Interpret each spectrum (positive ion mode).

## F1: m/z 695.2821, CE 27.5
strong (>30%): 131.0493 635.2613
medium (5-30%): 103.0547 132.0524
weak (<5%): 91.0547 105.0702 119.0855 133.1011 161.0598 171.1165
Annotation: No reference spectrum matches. No confident formula. Neutral losses: C2H4O2 to 635.2613. By mass alone: 103.0547 C8H7+.

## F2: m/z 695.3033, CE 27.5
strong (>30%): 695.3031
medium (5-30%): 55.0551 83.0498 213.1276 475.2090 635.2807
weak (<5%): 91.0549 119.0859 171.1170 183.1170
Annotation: Ion formula probably C36H48NaO12+. (p = 0.58).
Fragment ions: 695.3031 = C36H48NaO12+ precursor | 475.2090 = C27H32NaO6+ | 213.1276 = C15H17O+ | 183.1170 = C14H15+ | 171.1170 = C13H15+ | 119.0859 = C9H11+ | 91.0549 = C7H7+ | 83.0498 = C5H7O+ | 55.0551 = C4H7+

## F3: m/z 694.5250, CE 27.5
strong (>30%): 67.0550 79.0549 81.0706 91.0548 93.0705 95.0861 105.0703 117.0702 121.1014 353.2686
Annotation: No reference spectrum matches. No confident formula. By mass alone: 121.1014 C9H13+, 117.0702 C9H9+, 105.0703 C8H9+, 95.0861 C7H11+, 93.0705 C7H9+, 91.0548 C7H7+, 81.0706 C6H9+, 79.0549 C6H7+. Commonly read as 91.0548 (benzyl or tropylium), though other structures fit.

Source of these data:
Species named by the depositors: Melia azedarach
Instrument: Q Exactive
Title: Reference metabolome of Melia azedarach, several tissues, redundant spectra removed
